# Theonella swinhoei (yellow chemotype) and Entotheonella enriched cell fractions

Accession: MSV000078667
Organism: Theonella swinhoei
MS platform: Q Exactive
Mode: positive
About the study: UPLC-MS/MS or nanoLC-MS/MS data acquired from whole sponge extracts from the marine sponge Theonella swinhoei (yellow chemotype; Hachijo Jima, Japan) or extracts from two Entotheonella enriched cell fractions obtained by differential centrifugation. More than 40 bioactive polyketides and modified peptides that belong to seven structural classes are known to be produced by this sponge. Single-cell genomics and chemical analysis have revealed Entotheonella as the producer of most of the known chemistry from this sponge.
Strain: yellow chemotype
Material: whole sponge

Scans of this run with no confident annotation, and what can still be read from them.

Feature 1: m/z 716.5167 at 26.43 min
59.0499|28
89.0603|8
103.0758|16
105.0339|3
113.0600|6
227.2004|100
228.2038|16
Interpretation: Small ions: 113.0600 C6H9O2+, 103.0758 C5H11O2+, 89.0603 C4H9O2+, 59.0499 C3H7O+.

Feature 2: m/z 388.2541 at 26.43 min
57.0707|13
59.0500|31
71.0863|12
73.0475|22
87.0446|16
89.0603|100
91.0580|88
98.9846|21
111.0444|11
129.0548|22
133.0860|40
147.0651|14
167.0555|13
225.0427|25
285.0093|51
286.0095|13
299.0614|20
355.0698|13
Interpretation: Small ions: 111.0444 C6H7O2+, 89.0603 C4H9O2+, 87.0446 C4H7O2+, 71.0863 C5H11+, 59.0500 C3H7O+.

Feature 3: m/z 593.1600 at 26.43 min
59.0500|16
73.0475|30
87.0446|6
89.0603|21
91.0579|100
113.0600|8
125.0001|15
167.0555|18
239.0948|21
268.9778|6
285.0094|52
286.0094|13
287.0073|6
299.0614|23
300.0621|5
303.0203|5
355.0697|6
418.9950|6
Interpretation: Reads as siloxane background ion. This scan alone may not settle the call. (p = 0.93)

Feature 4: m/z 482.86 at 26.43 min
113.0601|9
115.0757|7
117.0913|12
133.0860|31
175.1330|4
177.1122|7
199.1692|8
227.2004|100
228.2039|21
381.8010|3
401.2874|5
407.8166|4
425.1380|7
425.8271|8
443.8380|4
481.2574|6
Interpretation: Small ions: 117.0913 C6H13O2+, 115.0757 C6H11O2+, 113.0601 C6H9O2+.

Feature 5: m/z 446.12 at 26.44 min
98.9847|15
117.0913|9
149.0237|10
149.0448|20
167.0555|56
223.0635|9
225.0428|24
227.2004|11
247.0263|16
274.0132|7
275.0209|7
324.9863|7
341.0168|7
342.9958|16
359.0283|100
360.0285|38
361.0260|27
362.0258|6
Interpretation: Reads as siloxane background ion. (p = 0.95)

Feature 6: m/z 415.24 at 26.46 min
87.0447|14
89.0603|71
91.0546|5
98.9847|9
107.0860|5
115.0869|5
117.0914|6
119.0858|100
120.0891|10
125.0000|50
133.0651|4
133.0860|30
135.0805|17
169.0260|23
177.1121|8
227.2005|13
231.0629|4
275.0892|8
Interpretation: Small ions: 119.0858 C9H11+, 117.0914 C6H13O2+, 115.0869 C5H11N2O+, 107.0860 C8H11+, 89.0603 C4H9O2+, 87.0447 C4H7O2+.

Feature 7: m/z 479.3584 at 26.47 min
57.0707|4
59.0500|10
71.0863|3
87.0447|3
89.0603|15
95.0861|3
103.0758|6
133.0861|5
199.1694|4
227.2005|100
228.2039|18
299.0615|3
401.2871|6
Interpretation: Small ions: 103.0758 C5H11O2+, 89.0603 C4H9O2+, 59.0500 C3H7O+.

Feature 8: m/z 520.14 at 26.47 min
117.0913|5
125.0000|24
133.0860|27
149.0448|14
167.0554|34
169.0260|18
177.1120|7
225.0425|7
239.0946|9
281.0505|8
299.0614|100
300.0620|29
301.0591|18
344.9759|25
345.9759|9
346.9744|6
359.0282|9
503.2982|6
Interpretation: Reads as siloxane background ion. (p = 0.95)

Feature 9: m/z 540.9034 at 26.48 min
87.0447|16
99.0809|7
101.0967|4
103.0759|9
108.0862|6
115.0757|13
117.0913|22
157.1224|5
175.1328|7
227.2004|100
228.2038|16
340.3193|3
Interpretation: Small ions: 117.0913 C6H13O2+, 115.0757 C6H11O2+, 103.0759 C5H11O2+, 99.0809 C6H11O+, 87.0447 C4H7O2+.

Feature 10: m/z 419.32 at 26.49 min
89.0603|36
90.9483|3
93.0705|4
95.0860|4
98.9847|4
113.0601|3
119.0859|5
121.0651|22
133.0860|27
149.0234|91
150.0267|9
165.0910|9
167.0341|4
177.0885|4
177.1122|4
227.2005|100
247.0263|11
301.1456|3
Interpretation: Small ions: 121.0651 C8H9O+, 119.0859 C9H11+, 89.0603 C4H9O2+.

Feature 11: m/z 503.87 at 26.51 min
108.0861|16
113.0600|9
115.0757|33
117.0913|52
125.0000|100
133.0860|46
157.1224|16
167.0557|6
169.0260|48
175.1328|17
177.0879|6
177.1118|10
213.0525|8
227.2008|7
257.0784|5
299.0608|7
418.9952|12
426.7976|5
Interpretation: Small ions: 117.0913 C6H13O2+, 115.0757 C6H11O2+, 113.0600 C6H9O2+.

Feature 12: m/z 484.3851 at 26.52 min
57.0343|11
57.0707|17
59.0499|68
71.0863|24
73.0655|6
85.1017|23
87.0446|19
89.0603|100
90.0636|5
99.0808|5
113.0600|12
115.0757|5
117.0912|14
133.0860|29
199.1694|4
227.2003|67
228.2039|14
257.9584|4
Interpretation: Small ions: 117.0912 C6H13O2+, 115.0757 C6H11O2+, 113.0600 C6H9O2+, 89.0603 C4H9O2+, 87.0446 C4H7O2+, 85.1017 C6H13+, 73.0655 C4H9O+, 71.0863 C5H11+, 59.0499 C3H7O+, 57.0707 C4H9+, 57.0343 C3H5O+.

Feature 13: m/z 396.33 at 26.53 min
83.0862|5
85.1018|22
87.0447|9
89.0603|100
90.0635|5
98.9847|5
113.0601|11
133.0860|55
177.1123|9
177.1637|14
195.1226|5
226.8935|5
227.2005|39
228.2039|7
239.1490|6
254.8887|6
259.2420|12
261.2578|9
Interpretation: Small ions: 113.0601 C6H9O2+, 89.0603 C4H9O2+, 87.0447 C4H7O2+, 85.1018 C6H13+.

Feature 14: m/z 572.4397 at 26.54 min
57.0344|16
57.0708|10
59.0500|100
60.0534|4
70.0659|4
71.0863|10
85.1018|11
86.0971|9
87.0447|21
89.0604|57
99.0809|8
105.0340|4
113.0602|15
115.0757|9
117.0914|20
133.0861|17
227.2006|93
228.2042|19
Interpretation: Small ions: 117.0914 C6H13O2+, 115.0757 C6H11O2+, 113.0602 C6H9O2+, 99.0809 C6H11O+, 89.0604 C4H9O2+, 87.0447 C4H7O2+, 86.0971 C5H12N+, 85.1018 C6H13+, 71.0863 C5H11+.

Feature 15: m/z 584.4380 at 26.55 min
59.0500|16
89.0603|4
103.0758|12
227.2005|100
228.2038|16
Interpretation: Small ions: 103.0758 C5H11O2+, 59.0500 C3H7O+.

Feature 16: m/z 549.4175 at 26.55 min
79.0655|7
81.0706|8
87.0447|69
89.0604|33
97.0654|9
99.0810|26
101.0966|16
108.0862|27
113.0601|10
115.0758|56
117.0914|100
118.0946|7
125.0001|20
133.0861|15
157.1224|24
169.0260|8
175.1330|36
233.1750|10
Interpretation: Small ions: 117.0914 C6H13O2+, 115.0758 C6H11O2+, 113.0601 C6H9O2+, 101.0966 C6H13O+, 99.0810 C6H11O+, 97.0654 C6H9O+, 89.0604 C4H9O2+, 87.0447 C4H7O2+, 81.0706 C6H9+.

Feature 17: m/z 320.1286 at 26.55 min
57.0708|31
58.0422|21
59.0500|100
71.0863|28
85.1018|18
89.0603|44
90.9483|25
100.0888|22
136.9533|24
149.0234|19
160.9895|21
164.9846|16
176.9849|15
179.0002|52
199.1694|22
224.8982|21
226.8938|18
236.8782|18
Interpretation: Small ions: 89.0603 C4H9O2+, 85.1018 C6H13+, 71.0863 C5H11+.

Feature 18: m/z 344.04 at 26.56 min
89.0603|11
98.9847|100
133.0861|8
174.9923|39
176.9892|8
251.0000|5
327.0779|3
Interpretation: Small ions: 89.0603 C4H9O2+.

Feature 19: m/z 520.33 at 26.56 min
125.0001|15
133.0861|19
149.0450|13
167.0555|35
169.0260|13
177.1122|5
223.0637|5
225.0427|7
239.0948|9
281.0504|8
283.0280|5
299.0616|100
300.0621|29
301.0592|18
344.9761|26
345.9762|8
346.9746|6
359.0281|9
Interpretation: Reads as siloxane background ion. (p = 0.95)

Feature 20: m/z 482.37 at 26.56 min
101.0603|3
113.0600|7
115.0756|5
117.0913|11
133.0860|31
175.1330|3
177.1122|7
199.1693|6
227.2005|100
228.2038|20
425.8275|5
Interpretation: Small ions: 117.0913 C6H13O2+, 115.0756 C6H11O2+, 113.0600 C6H9O2+.

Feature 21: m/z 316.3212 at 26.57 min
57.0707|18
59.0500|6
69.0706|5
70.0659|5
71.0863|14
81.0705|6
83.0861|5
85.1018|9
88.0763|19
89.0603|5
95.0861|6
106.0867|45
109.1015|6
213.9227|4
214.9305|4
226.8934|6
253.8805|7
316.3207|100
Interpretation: Small ions: 109.1015 C8H13+, 106.0867 C4H12NO2+, 95.0861 C7H11+, 89.0603 C4H9O2+, 88.0763 C4H10NO+, 85.1018 C6H13+, 83.0861 C6H11+, 81.0705 C6H9+, 71.0863 C5H11+, 70.0659 C4H8N+, 69.0706 C5H9+, 59.0500 C3H7O+.

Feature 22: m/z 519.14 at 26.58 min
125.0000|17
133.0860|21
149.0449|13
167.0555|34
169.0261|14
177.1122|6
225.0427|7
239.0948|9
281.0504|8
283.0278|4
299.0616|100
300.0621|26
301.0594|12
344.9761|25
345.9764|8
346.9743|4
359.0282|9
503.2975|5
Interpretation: Reads as siloxane background ion. (p = 0.95)

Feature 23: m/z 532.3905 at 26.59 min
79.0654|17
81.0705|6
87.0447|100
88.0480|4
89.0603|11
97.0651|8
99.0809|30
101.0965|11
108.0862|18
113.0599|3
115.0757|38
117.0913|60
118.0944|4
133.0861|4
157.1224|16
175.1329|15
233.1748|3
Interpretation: Small ions: 117.0913 C6H13O2+, 115.0757 C6H11O2+, 101.0965 C6H13O+, 99.0809 C6H11O+, 97.0651 C6H9O+, 89.0603 C4H9O2+, 87.0447 C4H7O2+, 81.0705 C6H9+.

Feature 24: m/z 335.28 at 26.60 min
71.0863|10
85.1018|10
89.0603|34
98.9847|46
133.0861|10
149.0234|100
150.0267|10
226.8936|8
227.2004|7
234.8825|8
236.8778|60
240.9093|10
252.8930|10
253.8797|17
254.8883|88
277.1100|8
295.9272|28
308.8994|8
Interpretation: Small ions: 89.0603 C4H9O2+, 85.1018 C6H13+, 71.0863 C5H11+.

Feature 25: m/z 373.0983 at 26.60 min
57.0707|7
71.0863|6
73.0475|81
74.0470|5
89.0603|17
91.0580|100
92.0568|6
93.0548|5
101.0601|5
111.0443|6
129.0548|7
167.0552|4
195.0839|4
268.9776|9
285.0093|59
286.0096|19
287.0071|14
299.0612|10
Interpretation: Reads as siloxane background ion. (p = 0.95)
